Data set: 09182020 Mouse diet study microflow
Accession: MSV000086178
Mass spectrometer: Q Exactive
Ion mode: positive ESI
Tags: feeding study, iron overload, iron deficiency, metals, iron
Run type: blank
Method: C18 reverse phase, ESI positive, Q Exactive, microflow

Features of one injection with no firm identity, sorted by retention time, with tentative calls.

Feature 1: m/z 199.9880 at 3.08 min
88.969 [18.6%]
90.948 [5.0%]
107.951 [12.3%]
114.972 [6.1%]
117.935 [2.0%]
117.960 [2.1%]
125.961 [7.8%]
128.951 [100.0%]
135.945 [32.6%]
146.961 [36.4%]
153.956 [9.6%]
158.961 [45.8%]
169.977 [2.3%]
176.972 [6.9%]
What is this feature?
Reads as inorganic or metal-containing ion. Estimated probability 0.80.

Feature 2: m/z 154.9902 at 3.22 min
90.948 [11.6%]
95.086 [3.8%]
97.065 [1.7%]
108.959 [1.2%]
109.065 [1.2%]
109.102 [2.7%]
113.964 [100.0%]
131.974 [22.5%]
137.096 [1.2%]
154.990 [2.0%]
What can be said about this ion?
Reads as iron adduct ion (FeC4H7N2O+). Estimated probability 0.92.

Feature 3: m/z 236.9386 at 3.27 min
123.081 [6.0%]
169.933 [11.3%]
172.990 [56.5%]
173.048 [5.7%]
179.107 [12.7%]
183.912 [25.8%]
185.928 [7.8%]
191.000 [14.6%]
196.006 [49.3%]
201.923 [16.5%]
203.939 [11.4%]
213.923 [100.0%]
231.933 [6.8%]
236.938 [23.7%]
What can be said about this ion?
Reads as iron adduct ion (FeC4H7NO5S+). Estimated probability 0.84.

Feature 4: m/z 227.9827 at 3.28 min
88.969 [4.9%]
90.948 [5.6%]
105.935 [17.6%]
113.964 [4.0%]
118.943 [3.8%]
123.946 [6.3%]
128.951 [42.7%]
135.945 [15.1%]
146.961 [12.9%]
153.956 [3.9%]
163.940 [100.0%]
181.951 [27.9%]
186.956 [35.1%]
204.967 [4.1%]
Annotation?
Reads as inorganic or metal-containing ion. Estimated probability 0.80.

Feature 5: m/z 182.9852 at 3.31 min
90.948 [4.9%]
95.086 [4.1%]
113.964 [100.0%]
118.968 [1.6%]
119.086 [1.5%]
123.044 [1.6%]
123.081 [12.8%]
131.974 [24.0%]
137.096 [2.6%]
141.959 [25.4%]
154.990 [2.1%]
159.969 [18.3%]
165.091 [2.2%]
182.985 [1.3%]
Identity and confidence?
Reads as inorganic or metal-containing ion. This scan alone may not settle the call. Estimated probability 0.78.

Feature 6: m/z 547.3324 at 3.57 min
87.045 [11.7%] = C4H7O2+
89.060 [100.0%] = C4H9O2+ from *CCOCCO
107.071 [1.7%]
131.071 [2.7%]
133.086 [54.2%] = C6H13O3+ from *CCOCCOCCO
175.097 [1.7%]
177.112 [13.1%] = C8H17O4+ from *CCOCCOCCOCCO
478.788 [1.5%]
502.187 [1.5%]
Best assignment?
[M+H]+ of C24H50O13, probably dodecaethylene glycol, OCCOCCOCCOCCOCCOCCOCCOCCOCCOCCOCCOCCO. Estimated probability 0.84.
Structure candidates for C24H50O13 [M+H]+, most likely first: dodecaethylene glycol, OCCOCCOCCOCCOCCOCCOCCOCCOCCOCCOCCOCCO 84%; other 16%

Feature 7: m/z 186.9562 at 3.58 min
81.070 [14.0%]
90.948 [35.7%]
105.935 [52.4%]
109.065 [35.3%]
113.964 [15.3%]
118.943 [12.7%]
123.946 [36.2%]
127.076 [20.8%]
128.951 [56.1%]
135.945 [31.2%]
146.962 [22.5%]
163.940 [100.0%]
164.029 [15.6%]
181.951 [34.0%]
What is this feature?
Reads as inorganic or metal-containing ion. Estimated probability 0.80.

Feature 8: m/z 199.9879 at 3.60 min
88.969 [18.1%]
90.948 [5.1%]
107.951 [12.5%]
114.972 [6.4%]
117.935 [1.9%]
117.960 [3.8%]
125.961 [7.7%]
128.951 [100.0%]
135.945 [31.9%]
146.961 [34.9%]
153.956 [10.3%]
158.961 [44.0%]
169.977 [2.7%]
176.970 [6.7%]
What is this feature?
Reads as inorganic or metal-containing ion. Estimated probability 0.80.

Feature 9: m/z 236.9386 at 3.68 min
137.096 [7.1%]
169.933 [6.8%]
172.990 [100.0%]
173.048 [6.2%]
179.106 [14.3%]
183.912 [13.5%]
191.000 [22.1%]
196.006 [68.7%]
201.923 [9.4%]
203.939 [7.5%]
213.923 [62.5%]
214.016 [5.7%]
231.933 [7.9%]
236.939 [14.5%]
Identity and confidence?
Reads as iron adduct ion (FeC4H7NO5S+). Estimated probability 0.84.

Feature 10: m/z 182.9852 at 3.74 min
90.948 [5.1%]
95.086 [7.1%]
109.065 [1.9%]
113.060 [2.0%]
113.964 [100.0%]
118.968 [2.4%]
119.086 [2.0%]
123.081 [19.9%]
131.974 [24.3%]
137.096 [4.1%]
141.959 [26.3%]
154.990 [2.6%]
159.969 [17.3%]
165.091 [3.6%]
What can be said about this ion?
Reads as inorganic or metal-containing ion. This scan alone may not settle the call. Estimated probability 0.78.

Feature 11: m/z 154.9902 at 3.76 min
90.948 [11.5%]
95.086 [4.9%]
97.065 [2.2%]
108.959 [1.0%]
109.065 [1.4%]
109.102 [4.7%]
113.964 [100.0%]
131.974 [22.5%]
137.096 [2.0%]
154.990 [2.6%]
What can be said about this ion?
Reads as iron adduct ion (FeC4H7N2O+). Estimated probability 0.92.

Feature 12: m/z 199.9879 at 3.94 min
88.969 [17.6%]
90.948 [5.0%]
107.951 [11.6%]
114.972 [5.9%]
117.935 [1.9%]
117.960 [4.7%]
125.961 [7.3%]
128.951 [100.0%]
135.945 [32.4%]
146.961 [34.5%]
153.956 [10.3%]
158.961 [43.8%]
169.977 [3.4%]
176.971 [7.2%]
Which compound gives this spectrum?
Reads as inorganic or metal-containing ion. Estimated probability 0.80.

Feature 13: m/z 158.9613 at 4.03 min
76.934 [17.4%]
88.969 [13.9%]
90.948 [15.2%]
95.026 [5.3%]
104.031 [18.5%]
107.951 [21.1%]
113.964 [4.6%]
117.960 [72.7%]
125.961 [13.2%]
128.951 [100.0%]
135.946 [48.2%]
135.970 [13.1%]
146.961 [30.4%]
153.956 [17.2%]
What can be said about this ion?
Reads as inorganic or metal-containing ion. Estimated probability 0.80.

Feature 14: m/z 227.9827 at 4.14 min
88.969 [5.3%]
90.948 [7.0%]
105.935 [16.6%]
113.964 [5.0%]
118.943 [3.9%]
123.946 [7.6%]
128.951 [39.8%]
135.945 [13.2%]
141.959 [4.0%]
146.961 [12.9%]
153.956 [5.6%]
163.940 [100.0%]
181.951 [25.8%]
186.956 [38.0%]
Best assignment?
Reads as inorganic or metal-containing ion. Estimated probability 0.80.

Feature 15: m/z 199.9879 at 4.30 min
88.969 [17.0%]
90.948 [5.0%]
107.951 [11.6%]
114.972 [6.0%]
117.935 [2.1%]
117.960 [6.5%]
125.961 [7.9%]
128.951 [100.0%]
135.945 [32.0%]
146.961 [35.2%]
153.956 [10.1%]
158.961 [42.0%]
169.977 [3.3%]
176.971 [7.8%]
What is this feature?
Reads as inorganic or metal-containing ion. Estimated probability 0.80.

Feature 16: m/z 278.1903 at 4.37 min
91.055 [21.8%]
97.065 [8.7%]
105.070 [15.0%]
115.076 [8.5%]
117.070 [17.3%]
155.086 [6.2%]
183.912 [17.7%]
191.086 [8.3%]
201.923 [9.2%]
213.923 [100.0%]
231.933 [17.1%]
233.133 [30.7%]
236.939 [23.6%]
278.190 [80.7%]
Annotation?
Ion formula C20H24N+; adduct and structure open.

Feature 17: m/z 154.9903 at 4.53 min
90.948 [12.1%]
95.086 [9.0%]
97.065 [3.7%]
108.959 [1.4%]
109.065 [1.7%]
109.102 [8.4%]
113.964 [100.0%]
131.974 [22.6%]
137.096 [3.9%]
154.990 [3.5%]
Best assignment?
Reads as iron adduct ion (FeC4H7N2O+). Estimated probability 0.92.

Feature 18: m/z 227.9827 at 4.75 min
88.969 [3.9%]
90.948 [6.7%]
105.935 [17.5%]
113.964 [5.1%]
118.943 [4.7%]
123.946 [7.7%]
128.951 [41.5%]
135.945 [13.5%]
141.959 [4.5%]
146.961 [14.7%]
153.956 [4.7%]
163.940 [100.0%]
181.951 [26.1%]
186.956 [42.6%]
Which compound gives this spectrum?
Reads as inorganic or metal-containing ion. Estimated probability 0.80.

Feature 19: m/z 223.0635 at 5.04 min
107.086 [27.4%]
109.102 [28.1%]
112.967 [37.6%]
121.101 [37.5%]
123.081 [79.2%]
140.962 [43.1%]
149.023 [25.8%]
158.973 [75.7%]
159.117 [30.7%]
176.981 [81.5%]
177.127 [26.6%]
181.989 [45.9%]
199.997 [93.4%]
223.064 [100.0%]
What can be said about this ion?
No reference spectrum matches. Formula: undetermined. Fragments with one fitting formula: 107.086 C8H11+.

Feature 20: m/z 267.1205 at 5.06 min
97.065 [10.7%] = C6H9O+
109.065 [15.7%] = C7H9O+
113.060 [10.8%] = C6H9O2+
121.101 [9.3%]
123.042 [10.0%]
123.081 [45.0%]
137.058 [20.0%]
169.086 [22.1%] = C9H13O3+ (loss of C3H7NaO2)
172.990 [10.2%]
179.105 [12.8%] = C9H16NaO2+ (loss of C3H4O3)
209.079 [29.2%] = C9H14NaO4+ (loss of C3H6O)
209.117 [18.2%] = C12H17O3+ (loss of H3NaO2)
249.149 [9.7%]
267.120 [100.0%] = precursor
Annotation?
Likely formula C12H20O5 ([M+Na]+, ion C12H20NaO5+). Estimated probability 0.78.

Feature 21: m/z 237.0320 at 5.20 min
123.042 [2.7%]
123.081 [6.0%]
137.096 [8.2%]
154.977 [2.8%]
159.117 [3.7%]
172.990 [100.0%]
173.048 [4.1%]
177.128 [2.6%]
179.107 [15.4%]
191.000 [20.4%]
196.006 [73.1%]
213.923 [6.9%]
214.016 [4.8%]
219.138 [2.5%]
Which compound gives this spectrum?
Reads as iron adduct ion (FeC9H13N2O2+). Estimated probability 0.55.

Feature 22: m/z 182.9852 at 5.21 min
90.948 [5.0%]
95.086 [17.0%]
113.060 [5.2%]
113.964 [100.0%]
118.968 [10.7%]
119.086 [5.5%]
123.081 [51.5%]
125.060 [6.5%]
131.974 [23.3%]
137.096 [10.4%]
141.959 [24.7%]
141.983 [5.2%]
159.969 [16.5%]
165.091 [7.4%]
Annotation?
Reads as inorganic or metal-containing ion. Estimated probability 0.80.

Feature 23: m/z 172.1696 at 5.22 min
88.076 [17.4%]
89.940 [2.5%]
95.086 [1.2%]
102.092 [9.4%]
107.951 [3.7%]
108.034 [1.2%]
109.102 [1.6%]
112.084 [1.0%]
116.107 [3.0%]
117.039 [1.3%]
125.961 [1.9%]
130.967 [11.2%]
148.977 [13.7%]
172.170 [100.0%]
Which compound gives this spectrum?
Likely formula C10H21NO ([M+H]+, ion C10H22NO+).

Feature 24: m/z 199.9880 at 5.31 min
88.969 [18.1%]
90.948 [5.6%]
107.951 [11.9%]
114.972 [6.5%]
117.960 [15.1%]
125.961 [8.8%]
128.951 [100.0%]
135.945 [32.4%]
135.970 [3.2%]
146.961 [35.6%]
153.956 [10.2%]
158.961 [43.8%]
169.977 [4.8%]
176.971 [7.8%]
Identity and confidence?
Reads as inorganic or metal-containing ion. Estimated probability 0.80.

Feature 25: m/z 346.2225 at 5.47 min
95.086 [15.8%] = C7H11+
97.065 [47.5%] = C6H9O+
99.044 [28.4%] = C5H7O2+
101.060 [15.5%] = C5H9O2+
109.102 [17.7%] = C8H13+
111.045 [9.9%] = C6H7O2+
111.081 [16.4%] = C7H11O+
113.060 [100.0%] = C6H9O2+
123.080 [35.2%]
125.096 [14.3%] = C8H13O+
137.097 [11.9%]
295.191 [12.7%]
305.137 [13.5%]
305.170 [12.3%]
What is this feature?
Likely formula C17H28O6 ([M+NH4]+, ion C17H32NO6+). Estimated probability 0.87.

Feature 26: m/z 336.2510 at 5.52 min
95.086 [2.7%] = C7H11+
97.065 [14.0%] = C6H9O+
99.045 [4.4%] = C5H7O2+
101.060 [7.1%] = C5H9O2+
109.065 [3.3%] = C7H9O+
111.045 [2.9%] = C6H7O2+
115.076 [11.3%] = C6H11O2+
123.081 [10.8%]
169.086 [4.0%] = C9H13O3+
194.115 [18.1%] = C9H17NNaO2+
208.131 [14.9%] = C10H19NNaO2+
295.116 [13.9%]
295.151 [5.2%]
336.251 [100.0%] = precursor
What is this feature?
Tentative composition C18H35NNaO3+. This scan alone may not settle the call. Estimated probability 0.88.

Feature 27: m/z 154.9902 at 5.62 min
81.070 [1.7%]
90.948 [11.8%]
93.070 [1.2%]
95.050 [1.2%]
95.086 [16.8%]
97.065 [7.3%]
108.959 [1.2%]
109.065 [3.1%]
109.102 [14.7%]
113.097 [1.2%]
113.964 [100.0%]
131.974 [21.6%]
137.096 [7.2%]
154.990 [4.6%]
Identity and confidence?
Reads as iron adduct ion (FeC4H7N2O+). Estimated probability 0.92.

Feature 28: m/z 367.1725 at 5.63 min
95.086 [17.8%] = C7H11+
97.065 [22.3%] = C6H9O+
107.086 [13.8%] = C8H11+
109.065 [14.2%] = C7H9O+
111.081 [14.9%] = C7H11O+
123.042 [75.8%]
123.081 [68.5%]
137.057 [100.0%]
139.075 [15.8%] = C8H11O2+
177.089 [14.4%] = C9H14NaO2+
179.068 [18.6%] = C8H12NaO3+
237.110 [99.3%] = C11H18NaO4+
293.136 [19.1%] = C14H22NaO5+ (loss of C3H6O2)
367.173 [57.2%] = precursor
Identity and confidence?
Tentative composition C17H28NaO7+. Estimated probability 0.76.

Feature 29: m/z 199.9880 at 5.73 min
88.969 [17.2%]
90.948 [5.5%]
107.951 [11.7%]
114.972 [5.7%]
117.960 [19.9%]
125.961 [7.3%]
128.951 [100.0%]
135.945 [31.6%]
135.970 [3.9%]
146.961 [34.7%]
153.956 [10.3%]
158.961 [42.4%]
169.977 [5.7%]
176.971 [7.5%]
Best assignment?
Reads as inorganic or metal-containing ion. Estimated probability 0.80.
